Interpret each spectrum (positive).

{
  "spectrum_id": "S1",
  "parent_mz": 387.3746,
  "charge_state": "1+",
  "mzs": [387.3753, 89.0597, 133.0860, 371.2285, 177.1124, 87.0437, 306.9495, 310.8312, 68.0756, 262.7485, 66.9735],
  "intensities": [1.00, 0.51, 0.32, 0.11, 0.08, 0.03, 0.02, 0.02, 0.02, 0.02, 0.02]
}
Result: Small ions: 133.0860 C6H13O3+, 89.0597 C4H9O2+, 87.0437 C4H7O2+. Retention 373 s.

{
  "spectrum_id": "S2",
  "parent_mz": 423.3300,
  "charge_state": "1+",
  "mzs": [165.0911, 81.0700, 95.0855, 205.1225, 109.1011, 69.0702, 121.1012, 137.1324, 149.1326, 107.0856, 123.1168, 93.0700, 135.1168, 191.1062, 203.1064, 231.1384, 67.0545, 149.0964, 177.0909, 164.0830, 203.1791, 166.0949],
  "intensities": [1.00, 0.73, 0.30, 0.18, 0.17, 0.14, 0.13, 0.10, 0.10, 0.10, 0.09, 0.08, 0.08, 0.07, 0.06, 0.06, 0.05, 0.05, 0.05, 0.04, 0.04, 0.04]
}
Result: Tentative formulas, best first: C22H47O7+ (score 0.79, explains 100%). Top candidate: [M+H]+ of C22H46O7. Assuming C22H47O7+: fragments: 205.1225 C13H17O2+, 191.1062 C12H15O2+, 177.0909 C11H13O2+, 165.0911 C10H13O2+, 149.1326 C11H17+, 149.0964 C10H13O+, 137.1324 C10H17+, 135.1168 C10H15+, 123.1168 C9H15+, 121.1012 C9H13+, 109.1011 C8H13+, 107.0856 C8H11+, 95.0855 C7H11+, 93.0700 C7H9+, 81.0700 C6H9+, 69.0702 C5H9+, 67.0545 C5H7+. Retention 375 s.

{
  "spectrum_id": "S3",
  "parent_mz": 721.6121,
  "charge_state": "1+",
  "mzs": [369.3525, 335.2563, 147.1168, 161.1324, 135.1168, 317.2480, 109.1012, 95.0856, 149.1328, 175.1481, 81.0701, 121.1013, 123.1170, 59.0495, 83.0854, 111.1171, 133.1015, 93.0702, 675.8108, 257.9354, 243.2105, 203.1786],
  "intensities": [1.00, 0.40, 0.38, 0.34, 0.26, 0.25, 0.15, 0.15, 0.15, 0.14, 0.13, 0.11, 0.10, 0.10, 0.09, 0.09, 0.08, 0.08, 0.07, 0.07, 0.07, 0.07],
  "ion": ["C27H45+", "C21H35O3+", "C11H15+", "C12H17+", "C10H15+", "C21H33O2+", "C8H13+", "C7H11+", "C11H17+", "C13H19+", "C6H9+", "C9H13+", "C9H15+", "C3H7O+", "C6H11+", "C8H15+", "C10H13+", "C7H9+", "", "", "C18H27+", "C15H23+"]
}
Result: Tentative composition C48H81O4+. Retention 435 s.

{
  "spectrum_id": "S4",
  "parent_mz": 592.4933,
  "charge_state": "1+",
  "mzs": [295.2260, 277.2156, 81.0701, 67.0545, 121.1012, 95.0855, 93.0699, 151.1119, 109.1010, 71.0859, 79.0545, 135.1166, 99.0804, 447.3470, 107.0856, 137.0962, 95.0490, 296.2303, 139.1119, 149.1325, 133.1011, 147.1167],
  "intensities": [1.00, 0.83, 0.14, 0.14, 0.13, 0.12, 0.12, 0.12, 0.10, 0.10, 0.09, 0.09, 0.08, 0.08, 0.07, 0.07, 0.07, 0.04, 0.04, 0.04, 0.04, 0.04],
  "ion": ["C18H31O3+", "C18H29O2+", "C6H9+", "C5H7+", "C9H13+", "C7H11+", "C7H9+", "C10H15O+", "C8H13+", "C5H11+", "C6H7+", "C10H15+", "C6H11O+", "C28H47O4+", "C8H11+", "C9H13O+", "C6H7O+", "", "", "", "", ""]
}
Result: Ion C36H66NO5+, likely [M+NH4]+ of C36H62O5; structure open. Retention 388 s.

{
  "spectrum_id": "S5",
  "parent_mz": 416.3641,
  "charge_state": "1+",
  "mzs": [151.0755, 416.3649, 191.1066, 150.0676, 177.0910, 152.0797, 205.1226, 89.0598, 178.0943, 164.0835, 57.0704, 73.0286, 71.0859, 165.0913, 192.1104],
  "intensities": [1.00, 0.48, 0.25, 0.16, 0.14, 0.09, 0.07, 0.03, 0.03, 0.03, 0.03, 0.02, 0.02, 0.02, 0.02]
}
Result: Tentative formulas, best first: C24H51NO2P+ (score 0.10, explains 85%). Retention 403 s.

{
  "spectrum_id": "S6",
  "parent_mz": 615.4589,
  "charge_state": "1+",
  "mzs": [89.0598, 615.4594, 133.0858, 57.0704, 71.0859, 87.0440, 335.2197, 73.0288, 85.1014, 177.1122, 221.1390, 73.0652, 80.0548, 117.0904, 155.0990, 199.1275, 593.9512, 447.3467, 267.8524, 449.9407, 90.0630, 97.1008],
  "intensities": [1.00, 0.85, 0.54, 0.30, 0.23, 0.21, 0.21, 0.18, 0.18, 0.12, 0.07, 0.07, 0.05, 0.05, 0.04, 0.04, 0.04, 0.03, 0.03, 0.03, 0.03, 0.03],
  "ion": ["", "C36H64NaO6+ (precursor)", "", "C4H9+", "C5H11+", "C4H7O2+", "C18H32NaO4+", "C3H5O2+", "C6H13+", "", "", "C4H9O+", "", "C6H13O2+", "", "", "", "", "", "", "", ""]
}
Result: Tentative composition C36H64NaO6+. A better scan would help confirm this. Retention 359 s.

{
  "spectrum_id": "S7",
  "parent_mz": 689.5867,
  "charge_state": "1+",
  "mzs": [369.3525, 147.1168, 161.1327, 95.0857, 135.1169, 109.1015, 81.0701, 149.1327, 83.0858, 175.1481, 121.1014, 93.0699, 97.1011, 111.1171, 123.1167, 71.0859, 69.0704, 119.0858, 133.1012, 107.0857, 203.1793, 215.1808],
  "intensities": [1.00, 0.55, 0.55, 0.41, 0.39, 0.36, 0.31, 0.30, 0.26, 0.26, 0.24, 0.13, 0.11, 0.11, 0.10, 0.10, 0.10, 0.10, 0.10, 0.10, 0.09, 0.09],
  "ion": ["C27H45+", "C11H15+", "C12H17+", "C7H11+", "C10H15+", "C8H13+", "C6H9+", "C11H17+", "C6H11+", "C13H19+", "C9H13+", "C7H9+", "C7H13+", "C8H15+", "C9H15+", "C5H11+", "C5H9+", "C9H11+", "C10H13+", "C8H11+", "C15H23+", ""]
}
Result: Probably CE 20:4;O, C47H76O3, as [M+H]+. Retention 390 s.

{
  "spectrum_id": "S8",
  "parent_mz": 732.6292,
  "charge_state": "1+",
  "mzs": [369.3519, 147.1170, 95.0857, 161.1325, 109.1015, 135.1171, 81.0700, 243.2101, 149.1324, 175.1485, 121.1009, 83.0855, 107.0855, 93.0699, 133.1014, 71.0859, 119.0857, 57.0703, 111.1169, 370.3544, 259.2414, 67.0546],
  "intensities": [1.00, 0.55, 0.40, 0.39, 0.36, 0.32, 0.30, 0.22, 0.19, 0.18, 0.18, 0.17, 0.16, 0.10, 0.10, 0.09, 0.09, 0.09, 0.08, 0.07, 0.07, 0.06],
  "ion": ["C27H45+", "C11H15+", "C7H11+", "C12H17+", "C8H13+", "C10H15+", "C6H9+", "C18H27+", "C11H17+", "C13H19+", "C9H13+", "C6H11+", "C8H11+", "C7H9+", "C10H13+", "C5H11+", "C9H11+", "C4H9+", "C8H15+", "", "C19H31+", "C5H7+"]
}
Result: Tentatively the lipid CE 22:5;O (C49H78O3, [M+NH4]+). Retention 389 s.

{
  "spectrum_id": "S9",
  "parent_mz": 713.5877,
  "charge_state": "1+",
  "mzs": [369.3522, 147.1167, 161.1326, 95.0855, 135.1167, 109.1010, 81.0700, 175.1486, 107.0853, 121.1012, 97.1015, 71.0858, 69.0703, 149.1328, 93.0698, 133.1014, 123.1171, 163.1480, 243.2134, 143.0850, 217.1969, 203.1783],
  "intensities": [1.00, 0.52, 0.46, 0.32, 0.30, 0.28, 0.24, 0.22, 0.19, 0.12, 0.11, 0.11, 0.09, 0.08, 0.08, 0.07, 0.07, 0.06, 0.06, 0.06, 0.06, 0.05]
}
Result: Tentative formulas, best first: C42H81O8+ (score 0.22, explains 97%); C49H77O3+ (score 0.17, explains 97%). Small ions: 163.1480 C12H19+, 161.1326 C12H17+, 149.1328 C11H17+, 147.1167 C11H15+, 143.0850 C11H11+, 135.1167 C10H15+, 133.1014 C10H13+, 123.1171 C9H15+, 121.1012 C9H13+, 109.1010 C8H13+, 107.0853 C8H11+, 97.1015 C7H13+, 95.0855 C7H11+, 93.0698 C7H9+, 81.0700 C6H9+, 71.0858 C5H11+, 69.0703 C5H9+. Retention 420 s.

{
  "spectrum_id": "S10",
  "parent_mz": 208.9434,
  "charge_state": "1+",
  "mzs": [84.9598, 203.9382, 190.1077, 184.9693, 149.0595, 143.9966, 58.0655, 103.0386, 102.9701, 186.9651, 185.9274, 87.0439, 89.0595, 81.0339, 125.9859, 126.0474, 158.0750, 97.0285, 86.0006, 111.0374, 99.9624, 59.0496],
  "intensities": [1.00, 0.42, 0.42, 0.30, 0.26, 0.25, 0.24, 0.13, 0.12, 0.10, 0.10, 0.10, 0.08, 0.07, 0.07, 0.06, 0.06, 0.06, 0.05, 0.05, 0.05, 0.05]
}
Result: Reads as inorganic or metal-containing ion. Retention 542 s.

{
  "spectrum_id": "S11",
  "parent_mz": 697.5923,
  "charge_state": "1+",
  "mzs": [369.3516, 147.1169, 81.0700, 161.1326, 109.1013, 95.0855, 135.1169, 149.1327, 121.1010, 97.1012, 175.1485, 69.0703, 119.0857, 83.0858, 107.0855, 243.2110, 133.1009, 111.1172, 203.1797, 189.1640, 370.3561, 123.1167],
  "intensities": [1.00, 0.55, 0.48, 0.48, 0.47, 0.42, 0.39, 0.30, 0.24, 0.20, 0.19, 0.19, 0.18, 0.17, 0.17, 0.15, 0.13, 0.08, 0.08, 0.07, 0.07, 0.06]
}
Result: Tentative formulas, best first: C49H77O2+ (score 0.29, explains 100%). Small ions: 161.1326 C12H17+, 149.1327 C11H17+, 147.1169 C11H15+, 135.1169 C10H15+, 133.1009 C10H13+, 123.1167 C9H15+, 121.1010 C9H13+, 119.0857 C9H11+, 111.1172 C8H15+, 109.1013 C8H13+, 107.0855 C8H11+, 97.1012 C7H13+, 95.0855 C7H11+, 83.0858 C6H11+, 81.0700 C6H9+, 69.0703 C5H9+. Retention 390 s.

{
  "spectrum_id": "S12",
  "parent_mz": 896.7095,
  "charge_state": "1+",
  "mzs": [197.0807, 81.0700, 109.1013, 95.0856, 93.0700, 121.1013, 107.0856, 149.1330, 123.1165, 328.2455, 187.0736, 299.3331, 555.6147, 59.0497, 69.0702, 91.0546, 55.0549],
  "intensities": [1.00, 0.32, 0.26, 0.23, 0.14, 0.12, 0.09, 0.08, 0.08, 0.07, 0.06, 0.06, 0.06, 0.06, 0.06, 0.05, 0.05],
  "ion": ["C10H13O4+", "C6H9+", "C8H13+", "C7H11+", "C7H9+", "C9H13+", "C8H11+", "C11H17+", "C9H15+", "", "", "", "", "C3H7O+", "C5H9+", "C7H7+", "C4H7+"]
}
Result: Tentative composition C59H94NO5+. Retention 425 s.

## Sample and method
Source given for the study: environmental samples
MS platform: Q Exactive
Preparation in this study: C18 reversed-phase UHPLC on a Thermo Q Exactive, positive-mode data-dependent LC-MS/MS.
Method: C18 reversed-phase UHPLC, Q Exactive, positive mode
Study: EMP 500 Metabolomics
